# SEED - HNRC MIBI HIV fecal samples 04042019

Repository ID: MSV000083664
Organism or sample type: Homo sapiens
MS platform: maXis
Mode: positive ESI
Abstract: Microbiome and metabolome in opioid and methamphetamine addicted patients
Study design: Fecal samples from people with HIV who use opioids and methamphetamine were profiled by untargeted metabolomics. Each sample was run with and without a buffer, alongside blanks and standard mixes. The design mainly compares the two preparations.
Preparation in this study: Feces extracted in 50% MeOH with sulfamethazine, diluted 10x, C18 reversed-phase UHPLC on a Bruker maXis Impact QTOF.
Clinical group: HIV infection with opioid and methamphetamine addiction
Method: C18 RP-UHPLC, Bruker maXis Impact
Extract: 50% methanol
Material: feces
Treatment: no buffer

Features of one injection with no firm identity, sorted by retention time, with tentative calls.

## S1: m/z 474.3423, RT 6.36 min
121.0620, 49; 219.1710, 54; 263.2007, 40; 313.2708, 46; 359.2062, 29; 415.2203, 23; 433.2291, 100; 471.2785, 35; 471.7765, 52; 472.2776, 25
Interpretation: The ion is C25H48NO7+. A better scan would help confirm this. Some main peaks are unassigned, so the spectrum may be mixed.

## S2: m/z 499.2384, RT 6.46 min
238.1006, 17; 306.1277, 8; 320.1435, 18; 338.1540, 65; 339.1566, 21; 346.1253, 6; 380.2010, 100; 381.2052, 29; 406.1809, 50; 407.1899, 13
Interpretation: [M+H]+ of C31H31FN2O3; best candidate, uncertain: CC(C)c1c(C(=O)Nc2ccccc2)c(-c2ccccc2)c(-c2ccc(F)cc2)n1CCCCC(=O)O. Class: Pyrroles. A better scan would help confirm this. (p = 0.69).
Ranked candidates for C31H31FN2O3 [M+H]+: CC(C)c1c(C(=O)Nc2ccccc2)c(-c2ccccc2)c(-c2ccc(F)cc2)n1CCCCC(=O)O, p=0.69; something else, p=0.31
Annotated peaks: 238.1006 = C16H13FN+; 306.1277 = C20H17FNO+; 320.1435 = C21H19FNO+; 338.1540 = C21H21FNO2+; 380.2010 = C24H27FNO2+; 407.1899 = C28H24FN2+

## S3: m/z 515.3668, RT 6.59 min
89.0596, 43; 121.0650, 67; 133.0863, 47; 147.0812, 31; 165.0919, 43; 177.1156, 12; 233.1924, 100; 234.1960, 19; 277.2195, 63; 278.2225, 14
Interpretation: Ion formula probably C27H51N2O7+. This ion alone may not settle the call. (p = 0.60).
Annotated peaks: 121.0650 = C8H9O+

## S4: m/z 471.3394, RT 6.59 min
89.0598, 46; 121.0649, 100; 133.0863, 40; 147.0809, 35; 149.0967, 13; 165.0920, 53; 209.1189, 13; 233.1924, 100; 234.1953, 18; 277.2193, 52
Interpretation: Ion formula probably C30H47O4+. A better scan would help confirm this.

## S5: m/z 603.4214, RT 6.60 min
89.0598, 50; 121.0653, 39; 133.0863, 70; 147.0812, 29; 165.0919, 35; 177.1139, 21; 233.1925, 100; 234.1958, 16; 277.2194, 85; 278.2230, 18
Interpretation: Ion formula probably C31H59N2O9+. This ion alone may not settle the call.

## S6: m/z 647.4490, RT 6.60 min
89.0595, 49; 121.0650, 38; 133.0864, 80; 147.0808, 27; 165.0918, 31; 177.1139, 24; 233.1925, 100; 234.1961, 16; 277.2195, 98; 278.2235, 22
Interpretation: Fragments with one fitting formula: 89.0595 C4H9O2+.

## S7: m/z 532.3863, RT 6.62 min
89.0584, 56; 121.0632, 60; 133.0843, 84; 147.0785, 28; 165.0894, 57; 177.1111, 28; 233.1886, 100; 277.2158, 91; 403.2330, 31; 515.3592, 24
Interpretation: [M+NH4]+ of C28H50O8; best candidate, uncertain: CC(C)(C)CC(C)(C)c1ccc(OCCOCCOCCOCCOCCOCCOCCO)cc1. A better scan would help confirm this. (p = 0.58).
Ranked candidates for C28H50O8 [M+NH4]+: CC(C)(C)CC(C)(C)c1ccc(OCCOCCOCCOCCOCCOCCOCCO)cc1, p=0.58; something else, p=0.42
Annotated peaks: 121.0632 = C8H9O+; 147.0785 = C10H11O+; 165.0894 = C10H13O2+; 233.1886 = C16H25O+; 277.2158 = C18H29O2+

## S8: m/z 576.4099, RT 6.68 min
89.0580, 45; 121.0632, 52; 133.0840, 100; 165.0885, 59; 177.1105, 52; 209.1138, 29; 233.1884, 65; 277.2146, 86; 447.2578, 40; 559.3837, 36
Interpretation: [M+NH4]+ of C30H54O9; best candidate, uncertain: Anapoe-X-114, CC(C)(C)CC(C)(C)c1ccc(OCCOCCOCCOCCOCCOCCOCCOCCO)cc1. (p = 0.58).
Ranked candidates for C30H54O9 [M+NH4]+: Anapoe-X-114, CC(C)(C)CC(C)(C)c1ccc(OCCOCCOCCOCCOCCOCCOCCOCCO)cc1, p=0.58; something else, p=0.42
Annotated peaks: 89.0580 = C4H9O2+; 121.0632 = C8H9O+; 133.0840 = C6H13O3+; 165.0885 = C10H13O2+; 177.1105 = C8H17O4+; 209.1138 = C12H17O3+; 233.1884 = C16H25O+; 277.2146 = C18H29O2+; 447.2578 = C22H39O9+
